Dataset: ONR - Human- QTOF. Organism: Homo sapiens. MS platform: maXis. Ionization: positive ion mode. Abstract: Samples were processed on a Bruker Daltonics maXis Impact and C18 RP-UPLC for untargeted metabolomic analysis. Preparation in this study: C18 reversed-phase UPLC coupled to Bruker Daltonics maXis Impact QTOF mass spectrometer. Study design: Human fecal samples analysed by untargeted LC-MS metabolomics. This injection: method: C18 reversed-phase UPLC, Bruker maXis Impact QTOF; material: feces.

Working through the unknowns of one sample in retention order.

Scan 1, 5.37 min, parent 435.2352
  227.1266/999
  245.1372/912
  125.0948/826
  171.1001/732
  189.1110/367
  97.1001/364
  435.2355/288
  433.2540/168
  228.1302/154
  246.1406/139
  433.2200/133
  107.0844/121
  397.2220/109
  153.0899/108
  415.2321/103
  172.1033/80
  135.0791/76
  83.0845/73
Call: By mass alone: 107.0844 C8H11+, 97.1001 C7H13+, 83.0845 C6H11+. Formula: undetermined. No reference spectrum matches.

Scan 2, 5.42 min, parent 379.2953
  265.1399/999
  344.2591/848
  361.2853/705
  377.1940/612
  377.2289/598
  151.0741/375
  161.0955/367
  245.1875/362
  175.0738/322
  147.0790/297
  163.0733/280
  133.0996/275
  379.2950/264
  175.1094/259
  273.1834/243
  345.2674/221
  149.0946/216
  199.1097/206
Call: Tentative composition C22H39N2O3+. This scan alone may not settle the call.

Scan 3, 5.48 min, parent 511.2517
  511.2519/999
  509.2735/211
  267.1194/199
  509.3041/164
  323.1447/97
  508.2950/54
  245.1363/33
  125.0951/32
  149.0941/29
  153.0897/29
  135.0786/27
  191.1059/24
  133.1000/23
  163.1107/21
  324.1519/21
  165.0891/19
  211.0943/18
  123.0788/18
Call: By mass alone: 163.1107 C11H15O+, 133.1000 C10H13+, 125.0951 C8H13O+. Formula: undetermined. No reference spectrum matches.

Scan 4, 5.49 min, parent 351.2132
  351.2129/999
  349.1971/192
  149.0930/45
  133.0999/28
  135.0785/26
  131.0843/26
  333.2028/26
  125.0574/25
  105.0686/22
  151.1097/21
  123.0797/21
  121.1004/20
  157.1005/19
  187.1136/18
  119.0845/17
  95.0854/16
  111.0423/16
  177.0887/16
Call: Tentative composition C18H32NaO5+. This ion alone may not settle the call.

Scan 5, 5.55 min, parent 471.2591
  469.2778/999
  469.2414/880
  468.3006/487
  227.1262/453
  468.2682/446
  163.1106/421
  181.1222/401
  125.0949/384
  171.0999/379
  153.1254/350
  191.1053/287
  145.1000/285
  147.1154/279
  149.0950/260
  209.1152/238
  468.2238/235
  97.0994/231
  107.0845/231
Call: Tentative composition C24H39O9+. Confidence 0.59.
Fragment ions: 227.1262 C12H19O4+ | 209.1152 C12H17O3+ | 191.1053 C12H15O2+ | 171.0999 C9H15O3+ | 163.1106 C11H15O+ | 153.1254 C10H17O+ | 149.0950 C10H13O+ | 147.1154 C11H15+ | 145.1000 C11H13+ | 125.0949 C8H13O+ | 107.0845 C8H11+ | 97.0994 C7H13+

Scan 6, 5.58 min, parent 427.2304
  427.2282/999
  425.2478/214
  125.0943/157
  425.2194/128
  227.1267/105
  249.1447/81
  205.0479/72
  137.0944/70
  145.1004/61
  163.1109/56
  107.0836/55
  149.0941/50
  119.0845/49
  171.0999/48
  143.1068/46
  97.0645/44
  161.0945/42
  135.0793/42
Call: By mass alone: 163.1109 C11H15O+, 145.1004 C11H13+, 119.0845 C9H11+, 107.0836 C8H11+, 97.0645 C6H9O+. Formula: undetermined. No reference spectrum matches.

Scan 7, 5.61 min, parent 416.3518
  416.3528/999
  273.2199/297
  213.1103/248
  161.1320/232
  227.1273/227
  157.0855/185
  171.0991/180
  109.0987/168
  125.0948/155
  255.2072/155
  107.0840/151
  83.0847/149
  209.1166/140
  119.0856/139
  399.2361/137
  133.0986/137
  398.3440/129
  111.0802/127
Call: By mass alone: 111.0802 C7H11O+, 107.0840 C8H11+, 83.0847 C6H11+. Formula: undetermined. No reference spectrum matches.

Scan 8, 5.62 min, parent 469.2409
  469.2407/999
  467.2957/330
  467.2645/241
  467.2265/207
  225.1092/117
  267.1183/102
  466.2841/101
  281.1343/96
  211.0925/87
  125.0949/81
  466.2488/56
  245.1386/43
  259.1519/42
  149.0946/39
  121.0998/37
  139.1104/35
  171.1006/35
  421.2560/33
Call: By mass alone: 171.1006 C9H15O3+, 121.0998 C9H13+. Formula: undetermined. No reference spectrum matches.

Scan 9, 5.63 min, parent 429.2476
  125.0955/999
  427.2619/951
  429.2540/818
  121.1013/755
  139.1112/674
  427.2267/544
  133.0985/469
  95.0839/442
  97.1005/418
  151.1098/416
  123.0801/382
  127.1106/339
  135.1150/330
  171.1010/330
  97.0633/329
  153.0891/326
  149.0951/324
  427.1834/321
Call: By mass alone: 149.0951 C10H13O+, 139.1112 C9H15O+, 135.1150 C10H15+, 125.0955 C8H13O+, 123.0801 C8H11O+, 97.1005 C7H13+, 95.0839 C7H11+. Formula: undetermined. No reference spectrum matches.

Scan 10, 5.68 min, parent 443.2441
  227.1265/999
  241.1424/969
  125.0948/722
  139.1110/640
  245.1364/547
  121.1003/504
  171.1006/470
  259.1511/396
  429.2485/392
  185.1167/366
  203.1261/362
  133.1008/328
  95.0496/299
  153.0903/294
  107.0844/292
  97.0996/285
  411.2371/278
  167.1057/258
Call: Tentative composition C26H35O6+. This scan alone may not settle the call. Confidence 0.85.
Fragment ions: 259.1511 C13H23O5+ | 245.1364 C12H21O5+ | 241.1424 C13H21O4+ | 227.1265 C12H19O4+ | 203.1261 C10H19O4+ | 171.1006 C9H15O3+ | 167.1057 C10H15O2+ | 153.0903 C9H13O2+ | 139.1110 C9H15O+ | 133.1008 C10H13+ | 125.0948 C8H13O+ | 121.1003 C9H13+ | 107.0844 C8H11+ | 97.0996 C7H13+

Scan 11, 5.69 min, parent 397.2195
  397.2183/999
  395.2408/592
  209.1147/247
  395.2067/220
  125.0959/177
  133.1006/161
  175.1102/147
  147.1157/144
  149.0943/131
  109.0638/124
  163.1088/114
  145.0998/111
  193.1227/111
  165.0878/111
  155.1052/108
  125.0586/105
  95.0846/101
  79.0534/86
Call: By mass alone: 147.1157 C11H15+, 145.0998 C11H13+, 133.1006 C10H13+, 95.0846 C7H11+, 79.0534 C6H7+. Formula: undetermined. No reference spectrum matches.

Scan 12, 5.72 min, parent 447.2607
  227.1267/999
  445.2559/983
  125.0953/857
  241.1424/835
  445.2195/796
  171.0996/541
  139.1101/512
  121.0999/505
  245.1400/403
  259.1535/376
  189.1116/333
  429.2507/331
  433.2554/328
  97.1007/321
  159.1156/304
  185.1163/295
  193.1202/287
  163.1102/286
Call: By mass alone: 159.1156 C12H15+, 125.0953 C8H13O+, 121.0999 C9H13+, 97.1007 C7H13+. Formula: undetermined. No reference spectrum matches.

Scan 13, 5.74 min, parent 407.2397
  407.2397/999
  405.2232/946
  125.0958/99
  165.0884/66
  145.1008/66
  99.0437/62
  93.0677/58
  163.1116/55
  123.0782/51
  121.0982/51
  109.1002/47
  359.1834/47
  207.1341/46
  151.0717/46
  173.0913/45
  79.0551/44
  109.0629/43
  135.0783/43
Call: By mass alone: 125.0958 C8H13O+, 99.0437 C5H7O2+. Formula: undetermined. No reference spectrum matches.

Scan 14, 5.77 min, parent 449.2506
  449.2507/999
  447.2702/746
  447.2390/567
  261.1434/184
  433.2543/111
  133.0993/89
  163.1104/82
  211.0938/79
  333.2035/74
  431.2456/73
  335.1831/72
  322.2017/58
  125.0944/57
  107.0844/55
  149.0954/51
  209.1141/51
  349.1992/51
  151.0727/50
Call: By mass alone: 163.1104 C11H15O+, 149.0954 C10H13O+, 133.0993 C10H13+, 107.0844 C8H11+. Formula: undetermined. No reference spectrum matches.

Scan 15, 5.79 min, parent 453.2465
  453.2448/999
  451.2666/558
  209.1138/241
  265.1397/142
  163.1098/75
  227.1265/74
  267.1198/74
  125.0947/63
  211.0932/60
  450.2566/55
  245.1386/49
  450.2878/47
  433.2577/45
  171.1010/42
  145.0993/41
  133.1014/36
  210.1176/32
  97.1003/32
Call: By mass alone: 145.0993 C11H13+, 97.1003 C7H13+. Formula: undetermined. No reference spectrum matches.
